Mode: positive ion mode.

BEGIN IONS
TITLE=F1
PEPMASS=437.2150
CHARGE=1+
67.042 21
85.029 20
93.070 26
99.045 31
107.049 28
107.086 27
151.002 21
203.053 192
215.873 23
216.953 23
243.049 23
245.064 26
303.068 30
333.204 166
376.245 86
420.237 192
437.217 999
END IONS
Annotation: C21H34NaO8+; most likely C21H34O8 as [M+Na]+. No structure assigned. Elutes at 14.9 min.

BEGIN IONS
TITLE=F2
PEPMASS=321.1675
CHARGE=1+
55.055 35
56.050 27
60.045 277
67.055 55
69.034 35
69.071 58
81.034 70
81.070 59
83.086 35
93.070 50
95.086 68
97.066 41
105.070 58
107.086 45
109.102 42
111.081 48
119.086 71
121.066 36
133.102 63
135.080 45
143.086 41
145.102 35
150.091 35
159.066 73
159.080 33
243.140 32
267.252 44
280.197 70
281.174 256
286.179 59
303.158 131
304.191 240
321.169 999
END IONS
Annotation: Tentative composition C16H26NaO5+. This spectrum alone may not be enough to confirm it. Confidence 0.73. Elutes at 14.2 min.
Peaks:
- 321.169: precursor
- 303.158: C16H24NaO4+ (H2O lost)
- 243.140: C16H19O2+ (H7NaO3 lost)
- 159.080: C9H12NaO+ (C7H14O4 lost)
- 159.066: C7H11O4+ (C9H15NaO lost)
- 145.102: C11H13+ (C5H13NaO5 lost)
- 143.086: C11H11+ (C5H15NaO5 lost)
- 135.080: C9H11O+ (C7H15NaO4 lost)
- 133.102: C10H13+ (C6H13NaO5 lost)
- 121.066: C8H9O+
- 119.086: C9H11+
- 111.081: C7H11O+
- 109.102: C8H13+
- 107.086: C8H11+
- 105.070: C8H9+
- 97.066: C6H9O+
- 95.086: C7H11+
- 93.070: C7H9+
- 83.086: C6H11+
- 81.070: C6H9+
- 81.034: C5H5O+
- 69.071: C5H9+
- 69.034: C4H5O+
- 67.055: C5H7+
- 55.055: C4H7+
Structure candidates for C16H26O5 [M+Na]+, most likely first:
- CC1CCC2C(C)C(O)OC3OC4(C)CCC1C32COO4, p=6%
- Artemether, COC1OC2OC3(C)CCC4C(C)CCC(C1C)C24OO3, p=4%
- not listed, p=90%

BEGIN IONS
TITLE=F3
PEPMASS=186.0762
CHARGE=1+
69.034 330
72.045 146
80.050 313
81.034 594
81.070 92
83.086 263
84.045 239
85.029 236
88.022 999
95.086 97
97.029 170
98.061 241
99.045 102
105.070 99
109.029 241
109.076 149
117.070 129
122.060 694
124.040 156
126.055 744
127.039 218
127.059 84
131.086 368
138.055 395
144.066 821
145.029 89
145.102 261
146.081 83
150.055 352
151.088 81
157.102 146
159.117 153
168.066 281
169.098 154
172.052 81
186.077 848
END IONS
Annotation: The ion is C8H12NO4+. Confidence 1.00. Elutes at 14.4 min.
Peaks:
- 186.077: precursor
- 168.066: C8H10NO3+ (H2O lost)
- 150.055: C8H8NO2+ (2 H2O lost)
- 144.066: C6H10NO3+ (C2H2O lost)
- 138.055: C7H8NO2+ (CH4O2 lost)
- 127.039: C6H7O3+ (C2H5NO lost)
- 126.055: C6H8NO2+ (C2H4O2 lost)
- 124.040: C6H6NO2+ (C2H6O2 lost)
- 122.060: C7H8NO+ (CH2O2 + H2O lost)
- 109.029: C6H5O2+ (C2H7NO2 lost)
- 99.045: C5H7O2+ (C3H5NO2 lost)
- 98.061: C5H8NO+ (C3H4O3 lost)
- 97.029: C5H5O2+ (C3H7NO2 lost)
- 95.086: C7H11+ (CHNO4 lost)
- 85.029: C4H5O2+ (C4H7NO2 lost)
- 84.045: C4H6NO+ (C4H6O3 lost)
- 83.086: C6H11+ (C2HNO4 lost)
- 81.070: C6H9+ (C2H3NO4 lost)
- 81.034: C5H5O+ (C3H7NO3 lost)
- 80.050: C5H6N+ (C3H6O4 lost)
- 72.045: C3H6NO+ (C5H6O3 lost)
- 69.034: C4H5O+ (C4H7NO3 lost)
Structure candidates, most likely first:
- N-Acetyl-D-Mannosamine, CC(=O)NC(C=O)C(O)C(O)C(O)CO as [M+H-2H2O]+, p=21%
- 2-Acetamidoglucal, CC(=O)NC1=COC(CO)C(O)C1O as [M+H-H2O]+, p=6%
- CC(=O)NC1C2OCC(O2)C(O)C1O as [M+H-H2O]+, p=4%
- not listed, p=69%

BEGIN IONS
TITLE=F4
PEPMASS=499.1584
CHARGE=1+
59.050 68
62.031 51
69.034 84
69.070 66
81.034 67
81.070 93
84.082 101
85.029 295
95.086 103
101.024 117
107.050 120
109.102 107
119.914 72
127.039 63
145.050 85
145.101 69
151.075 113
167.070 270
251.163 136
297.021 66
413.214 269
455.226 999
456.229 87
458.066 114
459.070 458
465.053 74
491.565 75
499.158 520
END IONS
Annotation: Small ions: 109.102 C8H13+, 107.050 C7H7O+, 101.024 C4H5O3+, 95.086 C7H11+, 85.029 C4H5O2+, 84.082 C5H10N+, 81.070 C6H9+, 81.034 C5H5O+, 69.070 C5H9+, 69.034 C4H5O+. Elutes at 14.2 min.

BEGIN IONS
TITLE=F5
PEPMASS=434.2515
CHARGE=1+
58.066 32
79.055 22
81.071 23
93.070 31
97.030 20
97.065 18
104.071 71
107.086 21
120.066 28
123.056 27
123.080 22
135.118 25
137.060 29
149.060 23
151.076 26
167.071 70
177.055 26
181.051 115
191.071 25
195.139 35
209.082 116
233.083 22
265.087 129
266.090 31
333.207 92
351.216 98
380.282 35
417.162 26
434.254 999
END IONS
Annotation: Tentative composition C22H37NNaO6+. Another ion of the same compound would help confirm this. Confidence 0.62. Elutes at 14.9 min.
Peaks:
- 434.254: precursor
- 351.216: C18H32NaO5+ (C4H5NO lost)
- 333.207: C20H29O4+ (C2H8NNaO2 lost)
- 233.083: C13H13O4+
- 209.082: C11H13O4+
- 195.139: C12H19O2+
- 191.071: C11H11O3+
- 181.051: C9H9O4+
- 177.055: C10H9O3+
- 167.071: C9H11O3+
- 151.076: C9H11O2+
- 149.060: C9H9O2+
- 137.060: C8H9O2+
- 135.118: C10H15+
- 123.080: C8H11O+
- 120.066: C4H10NO3+
- 107.086: C8H11+
- 104.071: C4H10NO2+
- 97.065: C6H9O+
- 97.030: C5H5O2+
- 93.070: C7H9+
- 81.071: C6H9+
- 79.055: C6H7+
- 58.066: C3H8N+

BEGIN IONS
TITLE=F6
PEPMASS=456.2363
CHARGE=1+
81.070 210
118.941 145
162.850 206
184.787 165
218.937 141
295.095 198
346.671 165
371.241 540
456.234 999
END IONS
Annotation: The ion is C21H39KNO7+. Another ion of the same compound would help confirm this. Elutes at 14.4 min.

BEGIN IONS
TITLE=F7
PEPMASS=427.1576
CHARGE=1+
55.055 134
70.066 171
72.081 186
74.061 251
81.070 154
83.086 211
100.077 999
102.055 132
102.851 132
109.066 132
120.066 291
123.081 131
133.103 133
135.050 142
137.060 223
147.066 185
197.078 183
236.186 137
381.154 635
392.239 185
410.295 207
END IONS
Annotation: Mass differences fit CH2O2 to 381.154. Small ions: 123.081 C8H11O+, 120.066 C4H10NO3+, 109.066 C7H9O+, 102.055 C4H8NO2+, 100.077 C5H10NO+, 83.086 C6H11+, 81.070 C6H9+, 74.061 C3H8NO+, 72.081 C4H10N+, 70.066 C4H8N+. Often a marker: 70.066 (proline immonium); isomers are possible. Elutes at 14.8 min.

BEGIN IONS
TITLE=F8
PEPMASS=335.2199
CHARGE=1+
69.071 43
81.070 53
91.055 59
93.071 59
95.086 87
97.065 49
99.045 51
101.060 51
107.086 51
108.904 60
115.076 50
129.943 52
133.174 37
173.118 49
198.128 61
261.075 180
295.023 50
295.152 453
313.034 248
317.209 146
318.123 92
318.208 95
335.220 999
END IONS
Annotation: The ion is C18H32NaO4+. Another ion of the same compound would help confirm this. Elutes at 14.9 min.

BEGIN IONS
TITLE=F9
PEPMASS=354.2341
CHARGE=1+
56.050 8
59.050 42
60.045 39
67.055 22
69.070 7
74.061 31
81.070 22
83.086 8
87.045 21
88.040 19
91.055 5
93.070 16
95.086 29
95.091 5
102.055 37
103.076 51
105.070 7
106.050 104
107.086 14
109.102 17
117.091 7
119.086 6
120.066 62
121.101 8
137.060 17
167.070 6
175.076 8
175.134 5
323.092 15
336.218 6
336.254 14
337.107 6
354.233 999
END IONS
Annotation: Small ions: 120.066 C4H10NO3+, 119.086 C9H11+, 117.091 C6H13O2+, 109.102 C8H13+, 107.086 C8H11+, 106.050 C3H8NO3+, 105.070 C8H9+, 103.076 C5H11O2+, 102.055 C4H8NO2+, 95.086 C7H11+, 93.070 C7H9+, 88.040 C3H6NO2+, 87.045 C4H7O2+, 83.086 C6H11+, 81.070 C6H9+, 74.061 C3H8NO+, 69.070 C5H9+, 67.055 C5H7+, 56.050 C3H6N+. Elutes at 14.8 min.

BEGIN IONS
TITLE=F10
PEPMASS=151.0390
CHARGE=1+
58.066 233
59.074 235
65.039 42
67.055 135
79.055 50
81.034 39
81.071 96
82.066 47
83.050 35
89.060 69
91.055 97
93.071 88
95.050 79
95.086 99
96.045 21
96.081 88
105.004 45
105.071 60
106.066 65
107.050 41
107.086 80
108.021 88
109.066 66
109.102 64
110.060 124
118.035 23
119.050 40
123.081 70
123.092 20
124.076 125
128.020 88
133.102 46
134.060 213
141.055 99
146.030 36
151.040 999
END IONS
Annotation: Tentative composition C8H7O3+. Elutes at 14.6 min.

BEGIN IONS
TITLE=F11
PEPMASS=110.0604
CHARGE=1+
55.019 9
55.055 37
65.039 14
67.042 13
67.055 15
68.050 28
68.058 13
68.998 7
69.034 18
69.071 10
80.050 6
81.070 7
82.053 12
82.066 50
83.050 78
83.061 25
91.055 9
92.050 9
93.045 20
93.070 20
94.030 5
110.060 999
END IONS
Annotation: C6H8NO+; most likely C6H7NO as [M+H]+. No structure assigned. Confidence 0.70. Elutes at 14.4 min.
Peaks:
- 110.060: precursor
- 94.030: C5H4NO+ (CH4 lost)
- 92.050: C6H6N+ (H2O lost)
- 83.050: C5H7O+ (HCN lost)
- 82.066: C5H8N+ (CO lost)
- 80.050: C5H6N+ (CH2O lost)
- 69.034: C4H5O+ (C2H3N lost)
- 68.050: C4H6N+ (C2H2O lost)
- 67.055: C5H7+ (HNCO lost)
- 65.039: C5H5+ (CH3NO lost)
- 55.055: C4H7+ (C2HNO lost)
- 55.019: C3H3O+ (C3H5N lost)

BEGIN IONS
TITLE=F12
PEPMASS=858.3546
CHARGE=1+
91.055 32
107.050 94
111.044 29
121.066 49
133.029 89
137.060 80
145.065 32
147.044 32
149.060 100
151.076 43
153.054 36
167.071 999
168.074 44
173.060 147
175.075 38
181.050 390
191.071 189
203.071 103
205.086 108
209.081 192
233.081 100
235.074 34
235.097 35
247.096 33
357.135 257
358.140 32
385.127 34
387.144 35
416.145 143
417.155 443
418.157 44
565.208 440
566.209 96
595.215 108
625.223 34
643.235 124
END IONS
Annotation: Tentatively COc1cc(C(O)C(CO)Oc2c(OC)cc(C(O)C(CO)Oc3c(OC)cc(C4OCC5C(c6cc(OC)c(O)c(OC)c6)OCC45)cc3OC)cc2OC)ccc1O or a related isomer (C43H52O17, [M+NH4]+). Confidence 0.51. Elutes at 14.9 min.
Peaks:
- 595.215: C24H37NO16+•
- 565.208: C31H33O10+
- 417.155: C22H25O8+
- 416.145: C32H18N+
- 357.135: C20H21O6+
- 233.081: C13H13O4+
- 209.081: C11H13O4+
- 205.086: C12H13O3+
- 203.071: C12H11O3+
- 191.071: C11H11O3+
- 181.050: C9H9O4+
- 173.060: C11H9O2+
- 167.071: C9H11O3+
- 151.076: C9H11O2+
- 149.060: C9H9O2+
- 137.060: C8H9O2+
- 133.029: C8H5O2+
- 121.066: C8H9O+
- 107.050: C7H7O+
Structure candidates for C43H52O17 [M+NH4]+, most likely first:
- COc1cc(C(O)C(CO)Oc2c(OC)cc(C(O)C(CO)Oc3c(OC)cc(C4OCC5C(c6cc(OC)c(O)c(OC)c6)OCC45)cc3OC)cc2OC)ccc1O, p=13%
- 5'-Methoxyhedyotisol A, COc1cc(C(O)C(CO)Oc2c(OC)cc(C3OCC4C(c5cc(OC)c(OC(CO)C(O)c6cc(OC)c(O)c(OC)c6)c(OC)c5)OCC34)cc2OC)ccc1O, p=8%
- COc1ccc(C(O)C(CO)Oc2c(OC)cc(C3OCC4C(c5cc(OC)c(OC(CO)C(O)c6cc(OC)c(O)c(OC)c6)c(OC)c5)OCC34)cc2OC)cc1O, p=5%
- not listed, p=74%

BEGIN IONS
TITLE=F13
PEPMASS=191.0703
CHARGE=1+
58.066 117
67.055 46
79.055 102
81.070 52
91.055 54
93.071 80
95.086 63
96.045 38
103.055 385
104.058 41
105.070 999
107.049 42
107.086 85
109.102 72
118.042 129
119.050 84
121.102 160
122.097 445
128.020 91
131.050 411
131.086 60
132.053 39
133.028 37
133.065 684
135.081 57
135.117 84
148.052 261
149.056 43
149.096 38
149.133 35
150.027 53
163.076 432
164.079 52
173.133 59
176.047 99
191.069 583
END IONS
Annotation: Mass differences fit CO to 163.076, C2H4O2 to 131.050, C3H2O3 to 105.070. Small ions: 135.081 C9H11O+, 131.086 C10H11+, 107.086 C8H11+, 105.070 C8H9+, 103.055 C8H7+, 95.086 C7H11+, 93.071 C7H9+, 91.055 C7H7+, 81.070 C6H9+, 79.055 C6H7+. Elutes at 14.6 min.

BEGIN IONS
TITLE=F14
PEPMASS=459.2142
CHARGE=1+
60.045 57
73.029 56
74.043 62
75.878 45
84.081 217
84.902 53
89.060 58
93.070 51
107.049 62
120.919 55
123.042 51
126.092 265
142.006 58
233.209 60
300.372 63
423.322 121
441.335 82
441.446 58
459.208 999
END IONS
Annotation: Small ions: 126.092 C7H12NO+, 107.049 C7H7O+, 93.070 C7H9+, 89.060 C4H9O2+, 84.081 C5H10N+, 73.029 C3H5O2+. Often a marker: 89.060 (polyethylene glycol unit), 84.081 (lysine or pipecolate immonium); isomers are possible. Elutes at 14.9 min.

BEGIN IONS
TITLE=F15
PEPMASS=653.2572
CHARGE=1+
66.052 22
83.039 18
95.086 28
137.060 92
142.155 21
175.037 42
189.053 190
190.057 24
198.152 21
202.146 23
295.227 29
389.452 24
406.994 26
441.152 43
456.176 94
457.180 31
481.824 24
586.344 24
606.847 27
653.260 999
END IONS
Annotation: Tentative composition C33H42NaO12+. Elutes at 14.9 min.

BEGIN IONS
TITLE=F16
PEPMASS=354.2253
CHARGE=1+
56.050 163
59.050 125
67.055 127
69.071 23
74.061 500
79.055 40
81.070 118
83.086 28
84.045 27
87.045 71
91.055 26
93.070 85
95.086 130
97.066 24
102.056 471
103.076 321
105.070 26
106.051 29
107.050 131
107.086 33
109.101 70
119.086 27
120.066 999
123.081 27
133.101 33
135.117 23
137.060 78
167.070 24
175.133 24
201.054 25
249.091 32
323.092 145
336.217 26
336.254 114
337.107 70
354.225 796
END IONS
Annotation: Formula candidates: C17H33NNaO5+, score 0.17. Small ions: 120.066 C4H10NO3+, 109.101 C8H13+, 107.050 C7H7O+, 103.076 C5H11O2+, 102.056 C4H8NO2+, 95.086 C7H11+, 93.070 C7H9+, 87.045 C4H7O2+, 81.070 C6H9+, 74.061 C3H8NO+, 67.055 C5H7+. Elutes at 14.3 min.

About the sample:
Sample origin: Cyrtopodium glutiniferum
Acquired on: Q Exactive Plus
Preparation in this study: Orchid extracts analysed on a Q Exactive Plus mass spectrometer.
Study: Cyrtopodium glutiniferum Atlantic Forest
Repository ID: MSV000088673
